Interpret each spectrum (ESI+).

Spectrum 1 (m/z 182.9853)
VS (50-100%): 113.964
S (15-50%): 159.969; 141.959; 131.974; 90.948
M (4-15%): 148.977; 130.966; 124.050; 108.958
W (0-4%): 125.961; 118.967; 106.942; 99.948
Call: Likely iron adduct ion: FeC5H7N2O2+. (p = 0.91). Observed at 10.2 min.

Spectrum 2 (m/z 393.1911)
VS (50-100%): 393.189 [C21H29O7+ (precursor)]
S (15-50%): 375.216; 361.164 [C20H25O6+ (loss of CH4O)]; 343.190; 343.154 [C20H23O5+ (loss of CH6O2)]; 333.169 [C19H25O5+ (loss of C2H4O2)]; 319.155 [C18H23O5+ (loss of C3H6O2)]; 315.195 [C20H27O3+ (loss of CH2O4)]; 315.159 [C19H23O4+ (loss of C2H6O3)]; 301.179 [C19H25O3+ (loss of C2H4O4)]; 301.143 [C18H21O4+ (loss of C3H8O3)]; 287.163 [C18H23O3+]; 283.132 [C18H19O3+]; 269.154 [C18H21O2+]; 255.137 [C17H19O2+]; 245.153 [C16H21O2+]; 241.122 [C16H17O2+]; 227.107 [C15H15O2+]; 213.128 [C15H17O+]; 213.092 [C14H13O2+]; 185.132 [C14H17+]; 171.117 [C13H15+]; 157.102 [C12H13+]; 81.070 [C6H9+]
M (4-15%): 375.177; 227.143 [C16H19O+]; 225.128 [C16H17O+]; 133.101 [C10H13+]
Call: Composition C21H29O7+; not identified further. A better scan would help confirm this. (p = 0.95). Observed at 9.3 min.

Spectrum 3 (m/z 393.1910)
VS (50-100%): 393.192 [C21H29O7+ (precursor)]
S (15-50%): 375.180 [C21H27O6+ (loss of H2O)]; 361.164 [C20H25O6+ (loss of CH4O)]; 343.154 [C20H23O5+ (loss of CH6O2)]; 333.169 [C19H25O5+ (loss of C2H4O2)]; 319.154 [C18H23O5+ (loss of C3H6O2)]; 315.158 [C19H23O4+ (loss of C2H6O3)]; 301.143 [C18H21O4+ (loss of C3H8O3)]; 297.185 [C20H25O2+ (loss of CH4O5)]; 297.148 [C19H21O3+ (loss of C2H8O4)]; 283.133 [C18H19O3+]; 273.148 [C17H21O3+]; 269.154 [C18H21O2+]; 255.138 [C17H19O2+]; 241.122 [C16H17O2+]; 227.107 [C15H15O2+]; 213.127 [C15H17O+]; 199.112 [C14H15O+]; 185.132 [C14H17+]; 175.112 [C12H15O+]; 171.117 [C13H15+]
M (4-15%): 375.220; 283.167; 241.158 [C17H21O+]; 185.096 [C13H13O+]; 173.096 [C12H13O+]; 157.101 [C12H13+]; 107.085 [C8H11+]
Call: Likely formula C21H28O7 ([M+H]+, ion C21H29O7+). (p = 0.84). Observed at 9.0 min.

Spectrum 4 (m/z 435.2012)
VS (50-100%): 435.203 [C23H31O8+ (precursor)]
S (15-50%): 403.175 [C22H27O7+ (loss of CH4O)]; 343.153 [C20H23O5+ (loss of C3H8O3)]; 297.148 [C19H21O3+]
M (4-15%): 417.189; 375.180 [C21H27O6+ (loss of C2H4O2)]; 361.164 [C20H25O6+ (loss of C3H6O2)]; 339.159 [C21H23O4+ (loss of C2H8O4)]; 325.145; 311.164 [C20H23O3+]; 297.183; 283.168 [C19H23O2+]; 283.134 [C18H19O3+]; 269.118 [C17H17O3+]; 255.139 [C17H19O2+]; 237.128 [C17H17O+]; 209.132 [C16H17+]; 185.096 [C13H13O+]; 183.117 [C14H15+]; 173.096 [C12H13O+]; 163.075 [C10H11O2+]; 147.081 [C10H11O+]; 145.102 [C11H13+]; 135.081 [C9H11O+]; 133.101 [C10H13+]; 109.101 [C8H13+]; 109.065 [C7H9O+]; 93.070 [C7H9+]
Call: Likely formula C23H30O8 ([M+H]+, ion C23H31O8+). (p = 0.83). Observed at 8.9 min.

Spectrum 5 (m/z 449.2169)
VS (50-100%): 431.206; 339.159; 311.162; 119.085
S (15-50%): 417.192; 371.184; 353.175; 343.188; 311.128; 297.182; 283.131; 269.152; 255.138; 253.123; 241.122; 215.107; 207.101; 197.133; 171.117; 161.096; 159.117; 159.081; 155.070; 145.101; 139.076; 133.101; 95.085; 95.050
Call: Precursor loses H2O to 431.206, CH4O to 417.192, C6H12O6 to 269.152. Fragments with one fitting formula: 171.117 C13H15+, 159.117 C12H15+, 155.070 C8H11O3+, 145.101 C11H13+, 139.076 C8H11O2+, 133.101 C10H13+, 119.085 C9H11+, 95.085 C7H11+, 95.050 C6H7O+. Candidate ion formulas, none certain: C25H29N4O4+ (100% of fragment height). Observed at 9.1 min.

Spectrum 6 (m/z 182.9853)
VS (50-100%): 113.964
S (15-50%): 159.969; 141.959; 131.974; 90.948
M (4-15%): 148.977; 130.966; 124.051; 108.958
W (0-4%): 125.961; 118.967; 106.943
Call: Likely iron adduct ion: FeC5H7N2O2+. (p = 0.91). Observed at 10.1 min.

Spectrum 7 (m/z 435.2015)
VS (50-100%): 435.202 [C23H31O8+ (precursor)]
S (15-50%): 403.173; 343.153 [C20H23O5+ (loss of C3H8O3)]; 325.180 [C21H25O3+]; 311.164 [C20H23O3+]; 283.134 [C18H19O3+]; 269.153 [C18H21O2+]; 255.138 [C17H19O2+]; 199.112 [C14H15O+]; 123.080 [C8H11O+]; 119.085 [C9H11+]; 109.065 [C7H9O+]
M (4-15%): 375.183; 357.207 [C22H29O4+ (loss of CH2O4)]; 357.169 [C21H25O5+ (loss of C2H6O3)]; 343.191 [C21H27O4+ (loss of C2H4O4)]; 339.159 [C21H23O4+ (loss of C2H8O4)]; 325.144 [C20H21O4+]; 315.160 [C19H23O4+]; 297.185 [C20H25O2+]; 283.168 [C19H23O2+]; 237.128 [C17H17O+]; 225.127 [C16H17O+]; 185.132 [C14H17+]; 171.117 [C13H15+]; 157.101 [C12H13+]; 139.075 [C8H11O2+]; 133.101 [C10H13+]
Call: Likely formula C23H30O8 ([M+H]+, ion C23H31O8+). (p = 0.81). Observed at 9.3 min.
Structure candidates for C23H30O8 [M+H]+, most likely first: 4% COC1OCC23C(CCC(C)(C)C12)OC(=O)C1=C(O)C(C)=C(C=O)CC(OC(C)=O)C13; 4% COC1=CC(C)C2CC3OC(=O)CC4C(C)(OC(C)=O)C(=O)C(O)C(C2(C)C1=O)C34C; 3% COC1=C(C)C2CC(=O)OC3C(OC(C)=O)C4C(C)CC(O)C(=O)C4(C)C(C1=O)C23C; 3% CC=CC(=O)C1CC2(C)C(CCC3(C)C(C(=O)OC)CC(OC(C)=O)C(=O)C32)C(=O)O1; 86% something else

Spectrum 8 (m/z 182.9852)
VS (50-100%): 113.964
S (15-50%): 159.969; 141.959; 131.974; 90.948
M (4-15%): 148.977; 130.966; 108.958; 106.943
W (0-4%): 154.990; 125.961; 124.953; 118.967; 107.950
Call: Likely iron adduct ion: FeC5H7N2O2+. (p = 0.91). Observed at 9.8 min.

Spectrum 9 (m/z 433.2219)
VS (50-100%): 433.228; 157.101 [C12H13+]
S (15-50%): 401.200; 401.155; 387.217 [C23H31O5+ (loss of CH2O2)]; 383.185 [C23H27O5+ (loss of CH6O2)]; 341.176 [C21H25O4+ (loss of C3H8O3)]; 337.179 [C22H25O3+ (loss of C2H8O4)]; 327.195 [C21H27O3+]; 323.165 [C21H23O3+]; 313.178; 309.184 [C21H25O2+]; 297.148 [C19H21O3+]; 295.167; 295.133; 285.149 [C18H21O3+]; 267.137 [C18H19O2+]; 253.122 [C17H17O2+]; 229.123 [C15H17O2+]; 211.112 [C15H15O+]; 199.112 [C14H15O+]; 197.133 [C15H17+]; 195.116 [C15H15+]; 185.096 [C13H13O+]; 173.095 [C12H13O+]; 159.118 [C12H15+]; 119.085 [C9H11+]; 109.065 [C7H9O+]
Call: Likely formula C24H32O7 ([M+H]+, ion C24H33O7+). (p = 0.71). Observed at 9.0 min.
Structure candidates for C24H32O7 [M+H]+, most likely first: 11% Chrolactomycin, C=C1C(=O)C2(OC)C(=O)OC34CC(C)C(C(=O)O)=CC3CCCC(C)CC(C)C1OC24; 89% something else

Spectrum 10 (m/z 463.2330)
VS (50-100%): 463.236 [C25H35O8+ (precursor)]; 385.201 [C23H29O5+ (loss of C2H6O3)]
S (15-50%): 413.197 [C24H29O6+ (loss of CH6O2)]; 371.187 [C22H27O5+ (loss of C3H8O3)]; 353.175 [C22H25O4+]; 325.177; 325.141; 311.162; 271.169 [C18H23O2+]; 223.148 [C17H19+]; 211.111 [C15H15O+]; 203.106 [C13H15O2+]; 199.145; 199.076 [C13H11O2+]; 185.096 [C13H13O+]; 183.117 [C14H15+]; 181.085; 175.112 [C12H15O+]; 175.075 [C11H11O2+]; 173.096 [C12H13O+]; 171.116 [C13H15+]; 161.096 [C11H13O+]; 147.080 [C10H11O+]; 119.086 [C9H11+]; 105.070 [C8H9+]; 95.086 [C7H11+]; 93.070 [C7H9+]; 83.049 [C5H7O+]
Call: Ion formula probably C25H35O8+. (p = 0.86). Observed at 9.0 min.

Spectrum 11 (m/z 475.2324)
VS (50-100%): 475.233 [C26H35O8+ (precursor)]
S (15-50%): 133.102 [C10H13+]; 107.086 [C8H11+]
M (4-15%): 457.261; 383.183; 323.164 [C21H23O3+]; 307.111; 281.117 [C18H17O3+]; 269.152; 213.091 [C14H13O2+]; 205.123 [C13H17O2+]; 173.132 [C13H17+]; 173.096 [C12H13O+]; 171.118 [C13H15+]; 163.112 [C11H15O+]; 159.117 [C12H15+]; 159.081 [C11H11O+]; 157.102 [C12H13+]; 149.096 [C10H13O+]; 147.117 [C11H15+]; 121.101 [C9H13+]; 115.076 [C6H11O2+]; 109.101 [C8H13+]; 109.065 [C7H9O+]; 105.070 [C8H9+]; 95.085 [C7H11+]; 83.049 [C5H7O+]; 81.070 [C6H9+]
Call: Ion formula probably C26H35O8+. (p = 0.81). Observed at 9.8 min.

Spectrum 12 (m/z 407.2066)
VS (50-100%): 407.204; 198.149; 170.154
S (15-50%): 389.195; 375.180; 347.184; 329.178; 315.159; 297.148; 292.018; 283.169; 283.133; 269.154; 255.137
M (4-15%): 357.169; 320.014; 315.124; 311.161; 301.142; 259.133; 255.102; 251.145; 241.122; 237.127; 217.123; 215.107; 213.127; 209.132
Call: Composition C22H31O7+; not identified further. A better scan would help confirm this. Observed at 9.0 min.

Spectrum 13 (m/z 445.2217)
VS (50-100%): 445.222 [C25H33O7+ (precursor)]
S (15-50%): 395.185 [C24H27O5+ (loss of CH6O2)]; 107.086 [C8H11+]
M (4-15%): 413.196 [C24H29O6+ (loss of CH4O)]; 367.229; 367.187; 243.138 [C16H19O2+]; 211.111 [C15H15O+]; 209.132 [C16H17+]; 199.112 [C14H15O+]; 185.133 [C14H17+]; 183.116 [C14H15+]; 177.091 [C11H13O2+]; 173.133 [C13H17+]; 173.096 [C12H13O+]; 171.117 [C13H15+]; 151.111 [C10H15O+]; 149.097 [C10H13O+]; 143.086 [C11H11+]; 135.080 [C9H11O+]; 133.101 [C10H13+]; 131.085 [C10H11+]; 123.080 [C8H11O+]; 121.101 [C9H13+]; 119.086 [C9H11+]; 109.101 [C8H13+]; 95.085 [C7H11+]; 93.070 [C7H9+]
Call: Ion formula probably C25H33O7+. (p = 0.81). Observed at 9.8 min.

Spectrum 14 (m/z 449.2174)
VS (50-100%): 449.218 [C24H33O8+ (precursor)]
S (15-50%): 417.188; 399.179 [C23H27O6+ (loss of CH6O2)]; 161.096 [C11H13O+]; 133.101 [C10H13+]; 123.080 [C8H11O+]
M (4-15%): 431.249; 413.194; 371.224; 371.184 [C22H27O5+ (loss of C2H6O3)]; 339.158 [C21H23O4+]; 311.200 [C21H27O2+]; 311.164 [C20H23O3+]; 307.170 [C21H23O2+]; 297.147; 279.139; 251.142; 223.148 [C17H19+]; 183.117 [C14H15+]; 173.133 [C13H17+]; 173.097 [C12H13O+]; 157.101 [C12H13+]; 149.096 [C10H13O+]; 135.081 [C9H11O+]; 121.102 [C9H13+]; 119.086 [C9H11+]; 107.086 [C8H11+]; 93.070 [C7H9+]
Call: Ion formula probably C24H33O8+. (p = 0.81). Observed at 9.6 min.

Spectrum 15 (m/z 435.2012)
VS (50-100%): 435.201 [C23H31O8+ (precursor)]
S (15-50%): 403.174 [C22H27O7+ (loss of CH4O)]
M (4-15%): 417.185; 385.163; 367.191; 357.208; 357.170 [C21H25O5+ (loss of C2H6O3)]; 343.155 [C20H23O5+ (loss of C3H8O3)]; 339.197; 339.159 [C21H23O4+ (loss of C2H8O4)]; 325.179 [C21H25O3+]; 325.143 [C20H21O4+]; 297.148 [C19H21O3+]; 283.132 [C18H19O3+]; 269.153 [C18H21O2+]; 251.143 [C18H19O+]; 229.123 [C15H17O2+]; 227.142 [C16H19O+]; 227.106 [C15H15O2+]; 189.091 [C12H13O2+]; 183.117 [C14H15+]; 177.091 [C11H13O2+]; 171.116 [C13H15+]; 169.101 [C13H13+]; 133.101 [C10H13+]; 121.101 [C9H13+]; 119.085 [C9H11+]; 105.070 [C8H9+]
Call: Ion formula probably C23H31O8+. (p = 0.87). Observed at 9.0 min.

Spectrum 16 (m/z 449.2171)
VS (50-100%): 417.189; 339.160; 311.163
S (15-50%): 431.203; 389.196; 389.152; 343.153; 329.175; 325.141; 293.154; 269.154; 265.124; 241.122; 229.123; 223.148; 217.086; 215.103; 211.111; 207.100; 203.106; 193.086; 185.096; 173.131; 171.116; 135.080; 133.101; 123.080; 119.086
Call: Precursor loses C2H4O2 to 389.196, C6H12O6 to 269.154. Fragments with one fitting formula: 171.116 C13H15+, 135.080 C9H11O+, 133.101 C10H13+, 119.086 C9H11+. Observed at 9.2 min.

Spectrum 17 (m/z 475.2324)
VS (50-100%): 475.234 [C26H35O8+ (precursor)]
S (15-50%): 363.173
M (4-15%): 457.257; 443.202; 307.107; 295.168 [C20H23O2+]; 251.046; 201.128 [C14H17O+]; 201.092 [C13H13O2+]; 197.132 [C15H17+]; 195.117 [C15H15+]; 191.106 [C12H15O2+]; 181.102 [C14H13+]; 175.075 [C11H11O2+]; 173.132 [C13H17+]; 171.116; 169.100 [C13H13+]; 159.117 [C12H15+]; 147.117 [C11H15+]; 133.101 [C10H13+]; 123.116 [C9H15+]; 119.086 [C9H11+]; 109.065 [C7H9O+]; 107.086 [C8H11+]; 95.086 [C7H11+]; 93.070 [C7H9+]; 81.070 [C6H9+]
W (0-4%): 181.086 [C10H13O3+]
Call: Ion formula probably C26H35O8+. (p = 0.54). Observed at 9.7 min.

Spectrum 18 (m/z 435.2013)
VS (50-100%): 435.200 [C23H31O8+ (precursor)]
S (15-50%): 403.173
M (4-15%): 403.217; 385.202; 375.180 [C21H27O6+ (loss of C2H4O2)]; 357.169 [C21H25O5+ (loss of C2H6O3)]; 325.143 [C20H21O4+]; 301.143 [C18H21O4+]; 297.147 [C19H21O3+]; 283.168 [C19H23O2+]; 283.134; 269.154 [C18H21O2+]; 255.139 [C17H19O2+]; 243.138 [C16H19O2+]; 237.128 [C17H17O+]; 227.142; 223.111 [C16H15O+]; 213.128 [C15H17O+]; 209.134; 197.096 [C14H13O+]; 187.111 [C13H15O+]; 183.118 [C14H15+]; 171.117 [C13H15+]; 159.080 [C11H11O+]; 135.080 [C9H11O+]; 109.065 [C7H9O+]; 107.085 [C8H11+]; 93.070 [C7H9+]
Call: Likely formula C23H30O8 ([M+H]+, ion C23H31O8+). (p = 0.75). Observed at 9.2 min.

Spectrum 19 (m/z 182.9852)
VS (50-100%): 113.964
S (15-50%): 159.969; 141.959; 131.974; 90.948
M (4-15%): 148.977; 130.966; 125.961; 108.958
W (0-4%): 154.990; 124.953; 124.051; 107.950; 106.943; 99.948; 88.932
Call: Likely iron adduct ion: FeC5H7N2O2+. (p = 0.91). Observed at 9.9 min.

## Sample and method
Source given for the study: environmental samples
Mass spectrometer: Q Exactive
This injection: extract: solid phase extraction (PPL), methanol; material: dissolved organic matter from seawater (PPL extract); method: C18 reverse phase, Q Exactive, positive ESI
Dataset: Lab ETNP 2017 and 2018
Repository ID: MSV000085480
